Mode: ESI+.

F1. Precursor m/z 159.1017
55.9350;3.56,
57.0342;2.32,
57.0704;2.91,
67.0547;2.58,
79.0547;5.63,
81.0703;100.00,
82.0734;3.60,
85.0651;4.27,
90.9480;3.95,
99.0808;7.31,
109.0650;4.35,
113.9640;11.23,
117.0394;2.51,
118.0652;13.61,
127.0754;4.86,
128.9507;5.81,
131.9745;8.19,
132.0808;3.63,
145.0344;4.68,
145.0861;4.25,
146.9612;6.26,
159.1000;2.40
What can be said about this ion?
Ion C8H15O3+, likely [M+H]+ of C8H14O3; structure open. Retention 768 s.
Peak formulas, by exact mass: m/z 159.1000 precursor; m/z 145.0861 C7H13O3+ loss of CH2; m/z 127.0754 C7H11O2+ loss of CH4O; m/z 109.0650 C7H9O+ loss of CH6O2; m/z 99.0808 C6H11O+ loss of C2H4O2; m/z 85.0651 C5H9O+ loss of C3H6O2; m/z 81.0703 C6H9+ loss of C2H6O3; m/z 79.0547 C6H7+ loss of C2H8O3

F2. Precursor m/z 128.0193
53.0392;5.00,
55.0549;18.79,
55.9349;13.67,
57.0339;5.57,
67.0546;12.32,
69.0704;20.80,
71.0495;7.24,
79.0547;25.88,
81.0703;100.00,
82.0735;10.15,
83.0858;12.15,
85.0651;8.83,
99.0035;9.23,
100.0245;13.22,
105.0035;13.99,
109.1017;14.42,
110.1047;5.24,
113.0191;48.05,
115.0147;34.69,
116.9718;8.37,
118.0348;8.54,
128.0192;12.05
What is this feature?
Neutral losses: CO to 100.0245. Retention 769 s.

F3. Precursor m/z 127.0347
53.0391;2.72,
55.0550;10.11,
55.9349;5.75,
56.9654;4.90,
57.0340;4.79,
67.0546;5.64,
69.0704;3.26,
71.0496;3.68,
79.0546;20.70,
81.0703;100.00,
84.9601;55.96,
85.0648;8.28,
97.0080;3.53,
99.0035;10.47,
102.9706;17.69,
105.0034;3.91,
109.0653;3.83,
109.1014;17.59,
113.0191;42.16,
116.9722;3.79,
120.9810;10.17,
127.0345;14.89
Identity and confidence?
Neutral losses: C2H4 to 99.0035. Small ions: 67.0546 C5H7+. Retention 773 s.

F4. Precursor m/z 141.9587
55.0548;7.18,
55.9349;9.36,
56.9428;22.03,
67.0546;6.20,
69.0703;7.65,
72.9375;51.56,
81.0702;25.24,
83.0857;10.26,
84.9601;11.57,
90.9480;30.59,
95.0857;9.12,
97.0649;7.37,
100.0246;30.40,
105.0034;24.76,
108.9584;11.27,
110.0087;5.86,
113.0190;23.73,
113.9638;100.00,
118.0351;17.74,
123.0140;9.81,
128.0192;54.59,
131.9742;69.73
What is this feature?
Reads as iron adduct ion (FeC3H4NO2+). Retention 775 s.

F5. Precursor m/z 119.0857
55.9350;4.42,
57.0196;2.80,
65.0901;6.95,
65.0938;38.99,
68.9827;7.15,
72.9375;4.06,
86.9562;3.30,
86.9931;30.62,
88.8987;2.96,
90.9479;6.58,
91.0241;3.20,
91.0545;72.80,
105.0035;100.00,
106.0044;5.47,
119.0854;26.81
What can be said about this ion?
Composition C9H11+; not identified further. Possibly formed in the source. Some main peaks are unassigned, so the spectrum may be mixed. Retention 776 s.

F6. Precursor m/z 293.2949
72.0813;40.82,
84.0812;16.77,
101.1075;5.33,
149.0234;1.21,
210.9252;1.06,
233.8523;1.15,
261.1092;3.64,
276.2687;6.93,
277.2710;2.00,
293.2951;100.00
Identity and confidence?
Tentatively CC(C)=CCCC(C)=CCCC(C)=CCNCCCCN (C19H36N2, [M+H]+). Retention 777 s.
Peak formulas, by exact mass: m/z 293.2951 precursor; m/z 276.2687 C19H34N+ loss of NH3; m/z 101.1075 C5H13N2+ loss of C14H24; m/z 84.0812 C5H10N+; m/z 72.0813 C4H10N+
Structure candidates for C19H36N2 [M+H]+, most likely first: CC(C)=CCCC(C)=CCCC(C)=CCNCCCCN: 0.65; something else: 0.35

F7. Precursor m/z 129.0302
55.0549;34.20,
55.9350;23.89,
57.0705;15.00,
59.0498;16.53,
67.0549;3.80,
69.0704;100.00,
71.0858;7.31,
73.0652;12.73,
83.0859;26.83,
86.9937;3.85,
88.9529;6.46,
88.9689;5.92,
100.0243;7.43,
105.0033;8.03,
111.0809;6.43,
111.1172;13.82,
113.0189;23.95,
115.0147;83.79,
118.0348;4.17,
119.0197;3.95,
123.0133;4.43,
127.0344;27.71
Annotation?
Not annotated. Retention 781 s.

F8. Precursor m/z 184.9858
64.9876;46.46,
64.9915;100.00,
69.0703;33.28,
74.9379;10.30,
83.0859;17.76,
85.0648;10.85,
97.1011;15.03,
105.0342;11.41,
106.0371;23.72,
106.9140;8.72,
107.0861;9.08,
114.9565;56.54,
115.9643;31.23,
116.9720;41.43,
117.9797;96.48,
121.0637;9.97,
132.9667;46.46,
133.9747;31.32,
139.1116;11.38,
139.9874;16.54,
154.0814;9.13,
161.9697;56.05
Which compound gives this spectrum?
Likely inorganic or metal-containing ion. Retention 782 s.

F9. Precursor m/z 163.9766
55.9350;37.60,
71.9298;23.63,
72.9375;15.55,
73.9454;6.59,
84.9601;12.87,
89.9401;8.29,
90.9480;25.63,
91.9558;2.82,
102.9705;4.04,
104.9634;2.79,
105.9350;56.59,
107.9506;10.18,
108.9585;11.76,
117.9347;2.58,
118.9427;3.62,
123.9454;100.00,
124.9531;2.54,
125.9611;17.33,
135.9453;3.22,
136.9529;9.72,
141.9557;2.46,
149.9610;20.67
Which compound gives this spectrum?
Likely inorganic or metal-containing ion. Retention 783 s.

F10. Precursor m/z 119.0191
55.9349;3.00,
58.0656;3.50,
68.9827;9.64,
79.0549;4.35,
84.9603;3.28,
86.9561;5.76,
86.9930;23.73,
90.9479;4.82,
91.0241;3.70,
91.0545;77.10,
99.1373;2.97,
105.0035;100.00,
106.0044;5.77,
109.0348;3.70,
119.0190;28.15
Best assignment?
Reads as magnesium adduct ion (MgC2H7O4+). Retention 784 s.

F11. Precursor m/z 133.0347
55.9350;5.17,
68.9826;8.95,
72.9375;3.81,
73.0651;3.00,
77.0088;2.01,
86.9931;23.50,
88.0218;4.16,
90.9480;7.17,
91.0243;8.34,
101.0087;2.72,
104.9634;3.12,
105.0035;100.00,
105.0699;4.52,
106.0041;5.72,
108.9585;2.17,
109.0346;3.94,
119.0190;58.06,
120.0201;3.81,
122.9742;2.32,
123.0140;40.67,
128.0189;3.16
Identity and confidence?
Reads as magnesium adduct ion (MgC3H9O4+). Retention 785 s.

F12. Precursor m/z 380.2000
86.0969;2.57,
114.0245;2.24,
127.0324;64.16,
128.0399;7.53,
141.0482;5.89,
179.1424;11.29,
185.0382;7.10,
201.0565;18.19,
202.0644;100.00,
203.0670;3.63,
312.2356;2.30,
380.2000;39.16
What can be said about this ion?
Tentative formulas, best first: C19H30N3O3S+, score 0.61. If right, neutral C19H29N3O3S, [M+H]+. Under C19H30N3O3S+: fragment formulas: 202.0644 C7H12N3O2S+, 141.0482 C6H9N2S+, 127.0324 C5H7N2S+. Retention 786 s.

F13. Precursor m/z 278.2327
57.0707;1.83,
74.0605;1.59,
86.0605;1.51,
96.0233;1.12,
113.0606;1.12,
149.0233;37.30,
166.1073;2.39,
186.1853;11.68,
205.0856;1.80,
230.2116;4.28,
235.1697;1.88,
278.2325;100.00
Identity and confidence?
Best ion formula, uncertain: C14H32NO4+. Retention 789 s.

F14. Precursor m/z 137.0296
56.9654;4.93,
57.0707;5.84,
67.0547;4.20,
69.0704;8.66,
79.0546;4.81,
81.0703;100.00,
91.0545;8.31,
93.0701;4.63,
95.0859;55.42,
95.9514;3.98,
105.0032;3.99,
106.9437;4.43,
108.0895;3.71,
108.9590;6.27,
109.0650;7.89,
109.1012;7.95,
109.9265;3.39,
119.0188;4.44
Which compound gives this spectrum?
Small ions: 91.0545 C7H7+. Retention 790 s.

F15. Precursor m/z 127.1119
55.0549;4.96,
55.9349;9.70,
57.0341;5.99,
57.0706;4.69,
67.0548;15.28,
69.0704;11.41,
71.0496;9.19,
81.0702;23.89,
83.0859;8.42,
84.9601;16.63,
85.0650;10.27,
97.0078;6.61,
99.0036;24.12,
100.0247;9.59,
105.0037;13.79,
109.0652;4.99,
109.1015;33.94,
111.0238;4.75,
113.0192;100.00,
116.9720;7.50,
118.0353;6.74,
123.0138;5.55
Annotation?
Ion C8H15O+, likely [M+H]+ of C8H14O; structure open. Some main peaks are unassigned, so the spectrum may be mixed. Retention 790 s.

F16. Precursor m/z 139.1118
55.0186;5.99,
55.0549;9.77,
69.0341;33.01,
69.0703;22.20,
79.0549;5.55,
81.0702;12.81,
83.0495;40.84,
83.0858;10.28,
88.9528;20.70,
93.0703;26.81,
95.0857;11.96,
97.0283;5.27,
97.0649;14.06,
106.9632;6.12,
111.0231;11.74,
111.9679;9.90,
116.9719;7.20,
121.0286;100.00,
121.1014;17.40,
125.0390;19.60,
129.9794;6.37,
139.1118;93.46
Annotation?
Composition C9H15O+; not identified further. Retention 790 s.
Peak formulas, by exact mass: m/z 139.1118 precursor; m/z 121.1014 C9H13+ loss of H2O; m/z 97.0649 C6H9O+ loss of C3H6; m/z 95.0857 C7H11+ loss of C2H4O; m/z 93.0703 C7H9+ loss of C2H6O; m/z 83.0858 C6H11+ loss of C3H4O; m/z 83.0495 C5H7O+ loss of C4H8; m/z 81.0702 C6H9+ loss of C3H6O; m/z 79.0549 C6H7+ loss of C3H8O; m/z 69.0703 C5H9+ loss of C4H6O; m/z 69.0341 C4H5O+ loss of C5H10; m/z 55.0549 C4H7+ loss of C5H8O; m/z 55.0186 C3H3O+ loss of C6H12

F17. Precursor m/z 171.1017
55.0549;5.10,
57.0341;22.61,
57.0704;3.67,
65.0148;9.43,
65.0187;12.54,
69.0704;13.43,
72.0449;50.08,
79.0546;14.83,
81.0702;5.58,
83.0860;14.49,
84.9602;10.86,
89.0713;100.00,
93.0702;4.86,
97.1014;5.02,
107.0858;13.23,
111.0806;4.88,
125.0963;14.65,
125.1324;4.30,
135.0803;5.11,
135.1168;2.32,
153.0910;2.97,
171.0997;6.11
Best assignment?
Ion C9H15O3+, likely [M+H]+ of C9H14O3; structure open. Retention 791 s.

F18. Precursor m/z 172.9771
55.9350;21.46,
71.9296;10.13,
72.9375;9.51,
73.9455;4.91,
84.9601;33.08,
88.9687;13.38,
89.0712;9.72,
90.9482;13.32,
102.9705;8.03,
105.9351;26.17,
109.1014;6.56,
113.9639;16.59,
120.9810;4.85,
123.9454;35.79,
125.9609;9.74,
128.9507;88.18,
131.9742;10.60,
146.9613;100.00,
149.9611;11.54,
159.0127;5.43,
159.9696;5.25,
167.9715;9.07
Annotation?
Likely inorganic or metal-containing ion. Retention 796 s.

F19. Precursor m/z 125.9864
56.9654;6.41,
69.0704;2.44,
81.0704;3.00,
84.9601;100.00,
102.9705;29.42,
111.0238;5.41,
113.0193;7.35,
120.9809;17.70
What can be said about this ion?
Reads as calcium adduct ion (CaC3H4NO2+). Retention 797 s.

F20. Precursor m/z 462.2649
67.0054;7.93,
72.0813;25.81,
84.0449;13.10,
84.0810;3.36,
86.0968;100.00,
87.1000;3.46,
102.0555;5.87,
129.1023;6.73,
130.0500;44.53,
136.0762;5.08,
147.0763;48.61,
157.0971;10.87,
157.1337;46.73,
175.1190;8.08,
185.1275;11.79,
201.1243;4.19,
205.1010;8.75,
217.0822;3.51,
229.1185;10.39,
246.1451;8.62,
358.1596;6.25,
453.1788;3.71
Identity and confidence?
Small ions: 157.1337 C8H17N2O+, 157.0971 C7H13N2O2+, 147.0763 C5H11N2O3+, 136.0762 C8H10NO+, 130.0500 C5H8NO3+, 129.1023 C6H13N2O+, 102.0555 C4H8NO2+, 86.0968 C5H12N+, 84.0449 C4H6NO+, 72.0813 C4H10N+. Possible markers: 86.0968 (leucine or isoleucine immonium). Retention 798 s.

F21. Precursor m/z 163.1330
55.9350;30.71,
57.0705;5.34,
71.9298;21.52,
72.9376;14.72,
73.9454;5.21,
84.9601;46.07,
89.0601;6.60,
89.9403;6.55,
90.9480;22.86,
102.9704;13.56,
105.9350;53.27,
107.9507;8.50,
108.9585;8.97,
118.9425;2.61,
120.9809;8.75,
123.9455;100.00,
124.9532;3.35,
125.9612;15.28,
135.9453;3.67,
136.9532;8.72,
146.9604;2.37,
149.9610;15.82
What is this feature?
Best ion formula, uncertain: C8H19O3+. Another ion of the same compound would help confirm this. Some main peaks are unassigned, so the spectrum may be mixed. Retention 798 s.

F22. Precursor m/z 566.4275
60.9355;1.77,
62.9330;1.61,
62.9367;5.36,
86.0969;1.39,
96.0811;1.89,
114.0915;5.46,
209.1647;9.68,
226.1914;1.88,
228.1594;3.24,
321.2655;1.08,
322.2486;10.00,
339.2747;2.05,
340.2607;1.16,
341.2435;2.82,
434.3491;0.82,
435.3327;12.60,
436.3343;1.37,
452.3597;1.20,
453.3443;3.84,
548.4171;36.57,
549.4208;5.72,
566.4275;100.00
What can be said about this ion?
Ion C30H56N5O5+, likely [M+H]+ of C30H55N5O5; structure open. Retention 799 s.
Peak formulas, by exact mass: m/z 566.4275 precursor; m/z 548.4171 C30H54N5O4+ loss of H2O; m/z 453.3443 C24H45N4O4+ loss of C6H11NO; m/z 435.3327 C24H43N4O3+ loss of C6H13NO2; m/z 341.2435 C18H33N2O4+; m/z 339.2747 C18H35N4O2+; m/z 322.2486 C18H32N3O2+; m/z 228.1594 C12H22NO3+; m/z 226.1914 C12H24N3O+; m/z 209.1647 C12H21N2O+; m/z 114.0915 C6H12NO+; m/z 96.0811 C6H10N+
Structure candidates for C30H55N5O5 [M+H]+, most likely first: O=C1CCCCCNC(=O)CCCCCNC(=O)CCCCCNC(=O)CCCCCNC(=O)CCCCCN1: 0.45; something else: 0.55

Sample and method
Organism: Pavona decussata
Acquired on: ThermoTM Q-ExactiveTM mass spectrometer
Preparation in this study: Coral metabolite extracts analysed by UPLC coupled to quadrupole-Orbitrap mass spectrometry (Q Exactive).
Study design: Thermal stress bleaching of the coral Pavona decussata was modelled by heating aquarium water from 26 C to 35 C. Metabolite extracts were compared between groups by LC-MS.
This injection: material: coral
Study: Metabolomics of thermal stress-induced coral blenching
